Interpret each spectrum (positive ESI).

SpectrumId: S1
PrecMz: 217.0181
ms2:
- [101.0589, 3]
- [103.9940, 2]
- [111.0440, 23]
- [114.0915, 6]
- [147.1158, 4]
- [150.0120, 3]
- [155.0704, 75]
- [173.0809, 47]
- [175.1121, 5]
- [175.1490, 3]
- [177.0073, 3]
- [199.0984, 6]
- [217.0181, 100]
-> Fragments with one fitting formula: 111.0440 C6H7O2+. Eluted at 35.8 min.

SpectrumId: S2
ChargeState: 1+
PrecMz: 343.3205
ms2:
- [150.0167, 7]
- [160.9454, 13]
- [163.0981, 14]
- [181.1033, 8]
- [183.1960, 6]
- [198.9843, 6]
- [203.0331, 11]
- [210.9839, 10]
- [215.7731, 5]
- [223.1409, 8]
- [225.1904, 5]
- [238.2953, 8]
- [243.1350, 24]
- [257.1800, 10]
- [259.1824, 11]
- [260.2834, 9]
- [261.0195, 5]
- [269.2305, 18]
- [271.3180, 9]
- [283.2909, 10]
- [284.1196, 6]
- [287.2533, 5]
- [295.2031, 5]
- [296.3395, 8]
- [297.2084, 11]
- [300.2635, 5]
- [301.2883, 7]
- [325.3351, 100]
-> Ion formula probably C21H43O3+. Some main peaks are unassigned, so the spectrum may be mixed. Eluted at 35.9 min.

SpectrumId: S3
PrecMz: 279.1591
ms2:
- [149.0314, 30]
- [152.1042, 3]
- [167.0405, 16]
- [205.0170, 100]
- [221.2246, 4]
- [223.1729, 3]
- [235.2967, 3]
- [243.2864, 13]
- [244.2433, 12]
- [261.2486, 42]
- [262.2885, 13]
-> Composition C16H23O4+; not identified further. This scan alone may not settle the call. Some main peaks are unassigned, so the spectrum may be mixed. Eluted at 35.9 min.

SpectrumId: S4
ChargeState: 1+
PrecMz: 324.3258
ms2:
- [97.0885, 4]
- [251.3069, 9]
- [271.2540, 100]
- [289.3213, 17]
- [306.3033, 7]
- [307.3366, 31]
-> Composition C21H42NO+; not identified further. This scan alone may not settle the call. Some main peaks are unassigned, so the spectrum may be mixed. Eluted at 35.9 min.

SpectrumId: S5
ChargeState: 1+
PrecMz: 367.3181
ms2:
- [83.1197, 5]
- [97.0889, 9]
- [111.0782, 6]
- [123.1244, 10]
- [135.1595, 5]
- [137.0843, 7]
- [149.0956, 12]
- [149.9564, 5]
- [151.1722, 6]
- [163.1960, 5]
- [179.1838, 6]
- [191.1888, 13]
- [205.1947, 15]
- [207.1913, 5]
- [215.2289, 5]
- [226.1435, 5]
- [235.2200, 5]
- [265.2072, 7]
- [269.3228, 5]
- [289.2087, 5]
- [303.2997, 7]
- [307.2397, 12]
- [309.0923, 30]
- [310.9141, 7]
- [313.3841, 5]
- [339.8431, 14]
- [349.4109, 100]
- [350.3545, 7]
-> Ion formula probably C21H44NaO3+. This ion alone may not settle the call. Eluted at 35.9 min.

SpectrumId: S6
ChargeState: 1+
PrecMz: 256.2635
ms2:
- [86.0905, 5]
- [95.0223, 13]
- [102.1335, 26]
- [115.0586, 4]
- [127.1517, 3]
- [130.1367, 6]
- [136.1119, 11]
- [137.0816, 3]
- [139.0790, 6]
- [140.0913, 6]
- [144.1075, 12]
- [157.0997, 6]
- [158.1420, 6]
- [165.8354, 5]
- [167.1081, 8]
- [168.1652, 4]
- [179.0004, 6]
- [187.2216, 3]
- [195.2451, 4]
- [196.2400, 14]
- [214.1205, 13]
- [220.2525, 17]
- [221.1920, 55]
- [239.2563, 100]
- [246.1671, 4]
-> Ion formula probably C16H34NO+. This scan alone may not settle the call. Eluted at 36.0 min.

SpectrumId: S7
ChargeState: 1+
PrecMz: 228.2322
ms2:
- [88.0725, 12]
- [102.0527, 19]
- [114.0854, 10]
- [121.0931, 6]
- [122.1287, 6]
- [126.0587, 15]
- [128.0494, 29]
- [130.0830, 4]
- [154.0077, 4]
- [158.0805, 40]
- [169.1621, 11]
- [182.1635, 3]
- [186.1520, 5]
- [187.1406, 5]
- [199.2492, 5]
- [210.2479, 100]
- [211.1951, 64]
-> Ion formula probably C14H30NO+. This scan alone may not settle the call. Some main peaks are unassigned, so the spectrum may be mixed. Eluted at 36.1 min.

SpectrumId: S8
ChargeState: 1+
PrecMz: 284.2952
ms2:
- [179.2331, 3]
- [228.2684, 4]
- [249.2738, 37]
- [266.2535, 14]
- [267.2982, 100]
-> Ion formula probably C18H38NO+. This scan alone may not settle the call. Some main peaks are unassigned, so the spectrum may be mixed. Eluted at 36.2 min.

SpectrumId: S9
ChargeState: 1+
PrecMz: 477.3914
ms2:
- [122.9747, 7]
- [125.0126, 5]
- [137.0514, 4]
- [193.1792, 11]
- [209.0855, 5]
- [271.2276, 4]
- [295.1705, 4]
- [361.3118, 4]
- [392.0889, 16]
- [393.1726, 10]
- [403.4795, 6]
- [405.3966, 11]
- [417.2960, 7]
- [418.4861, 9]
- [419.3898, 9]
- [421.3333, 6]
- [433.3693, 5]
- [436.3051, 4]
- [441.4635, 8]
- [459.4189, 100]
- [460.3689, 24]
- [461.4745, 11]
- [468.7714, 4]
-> Ion formula probably C28H54NaO4+. This ion alone may not settle the call. Eluted at 36.2 min.

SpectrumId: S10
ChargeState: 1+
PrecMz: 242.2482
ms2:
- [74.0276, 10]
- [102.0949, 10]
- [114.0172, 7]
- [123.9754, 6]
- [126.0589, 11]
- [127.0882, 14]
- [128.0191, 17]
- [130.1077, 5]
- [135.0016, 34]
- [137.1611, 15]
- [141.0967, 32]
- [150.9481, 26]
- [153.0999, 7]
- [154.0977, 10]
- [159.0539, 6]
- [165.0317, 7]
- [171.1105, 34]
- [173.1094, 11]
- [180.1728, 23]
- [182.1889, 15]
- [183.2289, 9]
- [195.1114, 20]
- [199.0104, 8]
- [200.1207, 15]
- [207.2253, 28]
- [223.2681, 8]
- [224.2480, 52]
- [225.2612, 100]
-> Ion formula probably C15H32NO+. This scan alone may not settle the call. Some main peaks are unassigned, so the spectrum may be mixed. Eluted at 36.3 min.

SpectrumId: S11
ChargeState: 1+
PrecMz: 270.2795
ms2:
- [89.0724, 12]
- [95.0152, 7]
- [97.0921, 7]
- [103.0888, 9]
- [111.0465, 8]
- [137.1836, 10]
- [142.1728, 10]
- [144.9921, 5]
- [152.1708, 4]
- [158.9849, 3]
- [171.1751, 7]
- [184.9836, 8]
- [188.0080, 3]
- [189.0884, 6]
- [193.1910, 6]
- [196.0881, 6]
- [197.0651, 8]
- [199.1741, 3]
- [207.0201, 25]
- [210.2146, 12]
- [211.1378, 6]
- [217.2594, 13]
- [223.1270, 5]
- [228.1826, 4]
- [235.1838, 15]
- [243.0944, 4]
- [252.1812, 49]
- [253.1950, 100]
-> Ion formula probably C17H36NO+. This scan alone may not settle the call. Some main peaks are unassigned, so the spectrum may be mixed. Eluted at 36.3 min.

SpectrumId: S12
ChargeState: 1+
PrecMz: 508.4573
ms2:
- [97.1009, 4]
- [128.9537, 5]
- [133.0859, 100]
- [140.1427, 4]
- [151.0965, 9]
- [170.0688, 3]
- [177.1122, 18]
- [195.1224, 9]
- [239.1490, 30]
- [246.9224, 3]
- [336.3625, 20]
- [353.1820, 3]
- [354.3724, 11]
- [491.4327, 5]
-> [M+NH4]+ of C28H58O6; a weak lead is 2-[2-[2-[2-(2-octadecoxyethoxy)ethoxy]ethoxy]ethoxy]ethanol, CCCCCCCCCCCCCCCCCCOCCOCCOCCOCCOCCO or something close to it. Class: Organooxygen compounds. Eluted at 36.3 min.
Fragment ions: 97.1009 = C7H13+; 151.0965 = C6H15O4+; 195.1224 = C8H19O5+; 239.1490 = C10H23O6+; 491.4327 = C28H59O6+
Candidates for C28H58O6 [M+NH4]+, with the chance of each: 2-[2-[2-[2-(2-octadecoxyethoxy)ethoxy]ethoxy]ethoxy]ethanol, CCCCCCCCCCCCCCCCCCOCCOCCOCCOCCOCCO (0.53); other (0.47)

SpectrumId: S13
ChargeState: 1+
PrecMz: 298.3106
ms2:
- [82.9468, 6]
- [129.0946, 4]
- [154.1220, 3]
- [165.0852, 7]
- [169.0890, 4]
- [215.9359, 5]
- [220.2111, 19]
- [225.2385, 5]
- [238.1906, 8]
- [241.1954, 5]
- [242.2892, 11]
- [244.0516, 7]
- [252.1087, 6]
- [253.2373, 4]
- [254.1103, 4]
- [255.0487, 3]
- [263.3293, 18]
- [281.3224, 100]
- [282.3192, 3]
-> Ion formula probably C19H40NO+. Some main peaks are unassigned, so the spectrum may be mixed. Eluted at 36.4 min.

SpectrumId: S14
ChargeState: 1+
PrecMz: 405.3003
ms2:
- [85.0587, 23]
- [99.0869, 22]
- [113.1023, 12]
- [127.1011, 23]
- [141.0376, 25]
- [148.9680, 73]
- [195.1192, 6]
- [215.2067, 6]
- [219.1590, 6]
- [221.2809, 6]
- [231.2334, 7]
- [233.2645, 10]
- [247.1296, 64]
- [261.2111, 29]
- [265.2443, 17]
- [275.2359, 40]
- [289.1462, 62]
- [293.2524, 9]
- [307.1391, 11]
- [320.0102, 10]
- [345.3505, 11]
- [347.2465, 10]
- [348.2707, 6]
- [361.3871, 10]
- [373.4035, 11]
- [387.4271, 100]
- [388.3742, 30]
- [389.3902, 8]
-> Ion formula probably C25H41O4+. This scan alone may not settle the call. Some main peaks are unassigned, so the spectrum may be mixed. Eluted at 36.4 min.

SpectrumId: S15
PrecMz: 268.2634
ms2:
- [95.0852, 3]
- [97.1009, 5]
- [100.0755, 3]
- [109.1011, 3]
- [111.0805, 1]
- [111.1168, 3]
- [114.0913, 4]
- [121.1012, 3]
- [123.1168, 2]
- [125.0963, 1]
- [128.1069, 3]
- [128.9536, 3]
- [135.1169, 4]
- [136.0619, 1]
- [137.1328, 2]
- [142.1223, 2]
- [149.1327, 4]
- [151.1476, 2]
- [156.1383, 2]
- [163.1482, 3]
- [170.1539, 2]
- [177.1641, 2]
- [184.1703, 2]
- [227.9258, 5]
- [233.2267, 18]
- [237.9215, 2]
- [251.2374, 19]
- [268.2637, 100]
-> A weak lead: FA 17:1 amide, C17H33NO, [M+H]+. Eluted at 36.4 min.
Fragment ions: 95.0852 = C7H11+; 97.1009 = C7H13+; 100.0755 = C5H10NO+; 109.1011 = C8H13+; 111.0805 = C7H11O+; 111.1168 = C8H15+; 114.0913 = C6H12NO+; 121.1012 = C9H13+; 123.1168 = C9H15+; 125.0963 = C8H13O+; 128.1069 = C7H14NO+; 135.1169 = C10H15+; 137.1328 = C10H17+; 142.1223 = C8H16NO+; 151.1476 = C11H19+; 156.1383 = C9H18NO+; 170.1539 = C10H20NO+; 184.1703 = C11H22NO+; 233.2267 = C17H29+; 251.2374 = C17H31O+; 268.2637 = C17H34NO+ (precursor)

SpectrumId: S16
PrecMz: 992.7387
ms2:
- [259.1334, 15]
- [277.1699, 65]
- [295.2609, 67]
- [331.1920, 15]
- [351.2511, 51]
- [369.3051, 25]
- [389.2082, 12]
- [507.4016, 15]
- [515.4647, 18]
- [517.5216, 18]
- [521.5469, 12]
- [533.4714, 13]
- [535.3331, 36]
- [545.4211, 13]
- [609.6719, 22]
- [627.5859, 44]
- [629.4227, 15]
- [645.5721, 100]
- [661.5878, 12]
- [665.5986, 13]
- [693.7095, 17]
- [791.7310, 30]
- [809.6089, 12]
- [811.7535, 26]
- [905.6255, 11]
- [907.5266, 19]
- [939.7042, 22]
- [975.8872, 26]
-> Ion formula probably C57H102NO12+. This scan alone may not settle the call. Eluted at 36.4 min.

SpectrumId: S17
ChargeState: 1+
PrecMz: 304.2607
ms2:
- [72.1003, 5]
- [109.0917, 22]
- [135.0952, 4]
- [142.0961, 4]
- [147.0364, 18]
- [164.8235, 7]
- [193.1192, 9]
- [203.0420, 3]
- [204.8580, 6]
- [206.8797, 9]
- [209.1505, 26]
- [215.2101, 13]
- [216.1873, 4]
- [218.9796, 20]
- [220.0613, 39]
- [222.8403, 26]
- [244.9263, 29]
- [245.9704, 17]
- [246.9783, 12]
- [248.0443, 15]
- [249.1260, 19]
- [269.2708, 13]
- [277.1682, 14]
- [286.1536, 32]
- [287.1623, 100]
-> Composition C18H35NNaO+; not identified further. This ion alone may not settle the call. Some main peaks are unassigned, so the spectrum may be mixed. Eluted at 36.5 min.

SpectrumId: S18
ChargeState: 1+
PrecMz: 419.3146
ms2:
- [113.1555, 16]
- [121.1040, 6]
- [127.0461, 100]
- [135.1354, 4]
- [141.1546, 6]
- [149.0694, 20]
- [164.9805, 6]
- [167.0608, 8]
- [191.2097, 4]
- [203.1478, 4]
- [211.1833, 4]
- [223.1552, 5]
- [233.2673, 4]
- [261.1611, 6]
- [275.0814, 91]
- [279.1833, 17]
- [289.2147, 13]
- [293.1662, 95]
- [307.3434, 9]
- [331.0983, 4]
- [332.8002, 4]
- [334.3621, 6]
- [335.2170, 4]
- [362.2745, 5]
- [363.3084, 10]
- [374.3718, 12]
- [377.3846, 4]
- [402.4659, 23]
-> Composition C26H43O4+; not identified further. This scan alone may not settle the call. Some main peaks are unassigned, so the spectrum may be mixed. Eluted at 36.5 min.

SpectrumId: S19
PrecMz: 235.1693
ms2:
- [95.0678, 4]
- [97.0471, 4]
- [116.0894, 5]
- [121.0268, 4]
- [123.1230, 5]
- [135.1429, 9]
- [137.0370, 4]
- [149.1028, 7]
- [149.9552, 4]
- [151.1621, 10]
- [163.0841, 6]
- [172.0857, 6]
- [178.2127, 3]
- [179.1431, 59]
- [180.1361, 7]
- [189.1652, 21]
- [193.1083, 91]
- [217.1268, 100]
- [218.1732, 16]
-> Ion formula probably C15H23O2+. This scan alone may not settle the call. Some main peaks are unassigned, so the spectrum may be mixed. Eluted at 36.5 min.

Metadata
Organism: Homo sapiens
Acquired on: LTQ Orbitrap Velos
Method: lipidomics, positive mode
Material: Calu-3 2B4 cells
Time: 12 hours
Treatment: icMERS-CoV infection
Project: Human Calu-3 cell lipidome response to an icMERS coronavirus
